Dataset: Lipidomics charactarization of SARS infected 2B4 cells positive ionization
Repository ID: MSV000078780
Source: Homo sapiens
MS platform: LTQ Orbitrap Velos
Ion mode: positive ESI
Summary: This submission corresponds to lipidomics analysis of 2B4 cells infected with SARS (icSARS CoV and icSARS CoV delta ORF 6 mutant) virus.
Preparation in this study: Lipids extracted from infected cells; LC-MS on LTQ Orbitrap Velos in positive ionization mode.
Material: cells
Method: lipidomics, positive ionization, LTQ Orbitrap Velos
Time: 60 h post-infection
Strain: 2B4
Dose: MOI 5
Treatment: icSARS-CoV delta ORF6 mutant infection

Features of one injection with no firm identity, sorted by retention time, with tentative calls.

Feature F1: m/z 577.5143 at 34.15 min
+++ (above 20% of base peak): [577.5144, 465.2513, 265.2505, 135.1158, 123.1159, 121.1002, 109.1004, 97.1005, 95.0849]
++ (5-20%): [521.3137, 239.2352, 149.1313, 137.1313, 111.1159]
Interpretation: Ion formula C37H69O4+; adduct and structure open. Class: Glycerolipids. Confidence 1.00.

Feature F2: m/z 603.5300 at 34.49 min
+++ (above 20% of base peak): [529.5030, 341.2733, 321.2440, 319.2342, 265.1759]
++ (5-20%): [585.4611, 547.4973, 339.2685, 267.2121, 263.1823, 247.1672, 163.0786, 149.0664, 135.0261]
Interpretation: Ion formula C39H71O4+; adduct and structure open. A better scan would help confirm this.

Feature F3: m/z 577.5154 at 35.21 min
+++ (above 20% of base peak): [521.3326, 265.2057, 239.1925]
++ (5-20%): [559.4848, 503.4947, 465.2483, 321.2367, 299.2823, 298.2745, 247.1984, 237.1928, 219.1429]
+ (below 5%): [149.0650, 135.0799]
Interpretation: Ion formula C37H69O4+; adduct and structure open. A better scan would help confirm this.

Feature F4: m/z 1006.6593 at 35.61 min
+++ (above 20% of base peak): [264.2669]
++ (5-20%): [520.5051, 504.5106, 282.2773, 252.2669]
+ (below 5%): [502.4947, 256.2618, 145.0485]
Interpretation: [M+H-H2O]+ of C52H97NO18; a weak lead is iGb3Cer d18:1/16:0, CCCCCCCCCCCCCC=CC(O)C(COC1OC(CO)C(OC2OC(CO)C(O)C(OC3OC(CO)C(O)C(O)C3O)C2O)C(O)C1O)NC(=O)CCCCCCCCCCCCCCC or something close to it. Confidence 0.53.
Structure candidates for C52H97NO18 [M+H-H2O]+, most likely first: CCCCCCCCCCCCCC=CC(O)C(COC1OC(CO)C(OC2OC(CO)C(OC3OC(CO)C(O)C(O)C3O)C(O)C2O)C(O)C1O)NC(=O)CCCCCCCCCCCCCCC (24%) | iGb3Cer d18:1/16:0, CCCCCCCCCCCCCC=CC(O)C(COC1OC(CO)C(OC2OC(CO)C(O)C(OC3OC(CO)C(O)C(O)C3O)C2O)C(O)C1O)NC(=O)CCCCCCCCCCCCCCC (6%) | CCCCCCCCCCCCCC=CC(O)C(COC1OC(COC2OC(COC3OC(CO)C(O)C(O)C3O)C(O)C(O)C2O)C(O)C(O)C1O)NC(=O)CCCCCCCCCCCCCCC (4%) | something else (66%)

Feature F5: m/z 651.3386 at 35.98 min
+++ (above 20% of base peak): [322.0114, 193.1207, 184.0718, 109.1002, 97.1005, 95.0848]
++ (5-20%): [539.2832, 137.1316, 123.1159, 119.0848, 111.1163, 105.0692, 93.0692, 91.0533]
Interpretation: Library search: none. No formula scored well. Small ions: 109.1002 C8H13+, 97.1005 C7H13+, 95.0848 C7H11+.

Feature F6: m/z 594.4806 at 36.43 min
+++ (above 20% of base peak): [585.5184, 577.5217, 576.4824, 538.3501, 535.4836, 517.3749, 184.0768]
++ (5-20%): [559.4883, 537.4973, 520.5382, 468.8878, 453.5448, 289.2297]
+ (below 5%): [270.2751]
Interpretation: Ion formula C32H69NO6P+; adduct and structure open. A better scan would help confirm this.

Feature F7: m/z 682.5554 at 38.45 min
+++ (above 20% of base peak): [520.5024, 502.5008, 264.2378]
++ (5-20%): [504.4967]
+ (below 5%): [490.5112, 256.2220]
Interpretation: Likely inorganic or metal-containing ion. Confidence 0.80.

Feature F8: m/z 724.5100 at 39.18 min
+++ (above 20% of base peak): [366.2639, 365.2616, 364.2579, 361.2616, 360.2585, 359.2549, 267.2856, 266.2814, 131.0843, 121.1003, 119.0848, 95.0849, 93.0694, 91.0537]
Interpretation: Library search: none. No formula scored well. Small ions: 131.0843 C10H11+, 119.0848 C9H11+, 93.0694 C7H9+.

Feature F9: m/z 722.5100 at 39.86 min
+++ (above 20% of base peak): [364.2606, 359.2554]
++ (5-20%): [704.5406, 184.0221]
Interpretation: Ion formula probably C41H73NO7P+. Class: Glycerophospholipids. Confidence 0.83.

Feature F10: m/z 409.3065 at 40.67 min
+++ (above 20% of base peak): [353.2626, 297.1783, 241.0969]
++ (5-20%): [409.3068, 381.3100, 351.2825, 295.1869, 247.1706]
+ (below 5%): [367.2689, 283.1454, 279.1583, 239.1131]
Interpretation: Ion formula probably C28H41O2+. A better scan would help confirm this. Some main peaks are unassigned, so the spectrum may be mixed.

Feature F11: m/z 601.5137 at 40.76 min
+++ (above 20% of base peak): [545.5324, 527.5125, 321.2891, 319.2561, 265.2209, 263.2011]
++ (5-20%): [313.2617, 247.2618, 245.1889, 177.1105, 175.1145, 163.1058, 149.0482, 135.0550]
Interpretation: Ion formula probably C39H69O4+. A better scan would help confirm this.

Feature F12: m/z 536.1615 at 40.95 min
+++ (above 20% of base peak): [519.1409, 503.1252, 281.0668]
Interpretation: Likely siloxane background ion. A better scan would help confirm this. Confidence 0.93.

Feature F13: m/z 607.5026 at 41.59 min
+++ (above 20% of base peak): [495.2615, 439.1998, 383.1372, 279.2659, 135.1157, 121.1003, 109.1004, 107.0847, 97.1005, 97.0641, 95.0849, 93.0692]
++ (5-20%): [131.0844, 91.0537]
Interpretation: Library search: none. No formula scored well. Small ions: 121.1003 C9H13+, 95.0849 C7H11+, 93.0692 C7H9+.

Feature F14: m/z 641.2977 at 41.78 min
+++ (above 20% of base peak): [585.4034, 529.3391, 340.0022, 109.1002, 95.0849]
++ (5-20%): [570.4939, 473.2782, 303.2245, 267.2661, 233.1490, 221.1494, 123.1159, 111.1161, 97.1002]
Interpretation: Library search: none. No formula scored well. Small ions: 123.1159 C9H15+, 109.1002 C8H13+, 95.0849 C7H11+.

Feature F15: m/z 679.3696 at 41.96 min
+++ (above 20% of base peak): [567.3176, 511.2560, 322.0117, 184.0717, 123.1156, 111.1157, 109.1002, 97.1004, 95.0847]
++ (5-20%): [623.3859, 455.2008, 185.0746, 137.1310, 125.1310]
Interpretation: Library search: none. No formula scored well. Small ions: 109.1002 C8H13+, 97.1004 C7H13+, 95.0847 C7H11+.

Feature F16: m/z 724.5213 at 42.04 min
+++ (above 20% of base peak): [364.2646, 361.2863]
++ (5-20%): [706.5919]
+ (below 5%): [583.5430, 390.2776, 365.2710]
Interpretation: Ion formula probably C41H75NO7P+.

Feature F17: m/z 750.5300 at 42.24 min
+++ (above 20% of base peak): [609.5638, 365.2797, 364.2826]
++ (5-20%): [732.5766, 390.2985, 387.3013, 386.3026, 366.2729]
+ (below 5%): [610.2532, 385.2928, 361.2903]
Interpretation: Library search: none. Ranked ion formulas (unconfirmed): C39H76NO12+ 0.58. If right, neutral C39H75NO12, [M+H]+.

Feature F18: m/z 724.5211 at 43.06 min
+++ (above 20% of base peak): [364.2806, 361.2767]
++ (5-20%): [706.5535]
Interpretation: Ion formula probably C41H75NO7P+. A better scan would help confirm this. Confidence 0.82.

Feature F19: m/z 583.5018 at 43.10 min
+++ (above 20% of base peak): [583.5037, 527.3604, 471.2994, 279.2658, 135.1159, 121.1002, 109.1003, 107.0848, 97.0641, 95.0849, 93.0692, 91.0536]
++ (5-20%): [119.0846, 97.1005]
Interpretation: Ion formula probably C39H67O3+. Confidence 0.51.

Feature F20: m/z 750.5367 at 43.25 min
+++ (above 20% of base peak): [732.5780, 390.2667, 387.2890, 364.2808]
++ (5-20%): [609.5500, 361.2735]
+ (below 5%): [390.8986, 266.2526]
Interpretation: Ion formula probably C43H77NO7P+. Class: Glycerophospholipids. Confidence 0.80.

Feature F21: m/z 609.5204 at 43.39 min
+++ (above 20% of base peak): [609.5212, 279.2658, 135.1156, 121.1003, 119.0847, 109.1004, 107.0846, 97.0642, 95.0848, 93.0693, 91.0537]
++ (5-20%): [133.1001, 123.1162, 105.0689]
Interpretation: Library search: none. Ranked ion formulas (unconfirmed): C41H69O3+ 0.62. If right, neutral C41H68O3, [M+H]+. Small ions: 121.1003 C9H13+, 95.0848 C7H11+, 93.0693 C7H9+.

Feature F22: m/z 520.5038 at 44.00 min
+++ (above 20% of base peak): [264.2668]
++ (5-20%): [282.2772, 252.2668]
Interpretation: A weak lead: Cer 34:1;O2, C34H67NO3, [M+H-H2O]+. Confidence 0.57.

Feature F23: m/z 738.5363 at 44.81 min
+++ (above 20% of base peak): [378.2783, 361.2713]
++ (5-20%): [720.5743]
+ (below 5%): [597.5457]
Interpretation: Ion formula probably C42H77NO7P+. A better scan would help confirm this.

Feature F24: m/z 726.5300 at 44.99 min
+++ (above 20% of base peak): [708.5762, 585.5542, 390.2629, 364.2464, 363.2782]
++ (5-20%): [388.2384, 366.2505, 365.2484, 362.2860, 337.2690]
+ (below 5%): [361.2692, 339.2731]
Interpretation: A weak lead: PE O-36:5, C41H74NO7P, [M+H]+. The selected precursor is its M+2 isotope peak. Confidence 0.64.

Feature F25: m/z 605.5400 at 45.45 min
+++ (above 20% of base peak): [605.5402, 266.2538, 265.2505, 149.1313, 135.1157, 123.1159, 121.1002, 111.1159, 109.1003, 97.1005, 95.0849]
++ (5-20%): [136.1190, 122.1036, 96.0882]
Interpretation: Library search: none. No formula scored well. Small ions: 121.1002 C9H13+, 109.1003 C8H13+, 95.0849 C7H11+.

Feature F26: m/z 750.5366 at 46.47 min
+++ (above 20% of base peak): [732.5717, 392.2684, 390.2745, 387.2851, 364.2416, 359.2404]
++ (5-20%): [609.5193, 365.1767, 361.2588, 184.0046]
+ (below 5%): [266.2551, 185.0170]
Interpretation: C43H77NO7P+; most likely C43H76NO7P as [M+H]+. No structure assigned. Class: Glycerophospholipids. Confidence 0.75.

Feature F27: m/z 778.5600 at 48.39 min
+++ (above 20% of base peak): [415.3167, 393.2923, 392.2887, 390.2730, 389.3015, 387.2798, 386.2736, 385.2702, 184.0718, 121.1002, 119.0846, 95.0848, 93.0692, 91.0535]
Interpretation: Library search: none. No formula scored well. Small ions: 119.0846 C9H11+, 95.0848 C7H11+, 93.0692 C7H9+.

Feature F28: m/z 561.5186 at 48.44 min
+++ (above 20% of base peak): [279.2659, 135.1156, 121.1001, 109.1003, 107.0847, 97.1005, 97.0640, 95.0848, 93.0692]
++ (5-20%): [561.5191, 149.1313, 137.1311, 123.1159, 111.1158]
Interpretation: C37H69O3+; most likely C37H68O3 as [M+H]+. No structure assigned. Confidence 0.82.

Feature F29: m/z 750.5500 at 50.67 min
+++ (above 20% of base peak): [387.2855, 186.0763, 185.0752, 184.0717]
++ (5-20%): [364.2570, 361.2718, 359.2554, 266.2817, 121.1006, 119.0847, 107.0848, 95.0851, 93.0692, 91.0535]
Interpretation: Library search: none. No formula scored well. Small ions: 119.0847 C9H11+, 107.0848 C8H11+, 93.0692 C7H9+.
